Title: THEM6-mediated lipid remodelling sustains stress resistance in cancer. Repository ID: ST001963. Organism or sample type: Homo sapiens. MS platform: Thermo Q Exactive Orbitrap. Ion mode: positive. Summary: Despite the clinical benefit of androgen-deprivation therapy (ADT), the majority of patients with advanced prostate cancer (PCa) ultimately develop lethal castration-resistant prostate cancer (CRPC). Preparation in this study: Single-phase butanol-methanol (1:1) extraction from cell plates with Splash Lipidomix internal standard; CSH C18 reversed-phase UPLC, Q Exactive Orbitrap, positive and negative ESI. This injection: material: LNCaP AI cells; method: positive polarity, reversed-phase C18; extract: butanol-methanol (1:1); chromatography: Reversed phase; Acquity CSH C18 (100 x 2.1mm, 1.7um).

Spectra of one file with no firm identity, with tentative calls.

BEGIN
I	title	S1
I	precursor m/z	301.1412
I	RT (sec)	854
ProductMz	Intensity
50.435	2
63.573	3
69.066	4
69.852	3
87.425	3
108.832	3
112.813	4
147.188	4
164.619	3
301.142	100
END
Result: Composition C16H22NaO4+; not identified further. This ion alone may not settle the call.

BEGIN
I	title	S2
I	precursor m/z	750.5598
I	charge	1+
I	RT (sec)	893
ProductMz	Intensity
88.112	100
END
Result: Low-mass fragments fit 88.112 C5H14N+. Ranked ion formulas (unconfirmed): C47H77NO4P+, score 0.16.

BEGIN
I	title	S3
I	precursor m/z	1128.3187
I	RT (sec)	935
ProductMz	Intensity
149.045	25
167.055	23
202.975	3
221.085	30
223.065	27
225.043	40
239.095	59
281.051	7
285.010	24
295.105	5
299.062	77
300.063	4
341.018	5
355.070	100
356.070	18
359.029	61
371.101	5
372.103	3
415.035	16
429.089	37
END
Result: Reads as siloxane background ion.
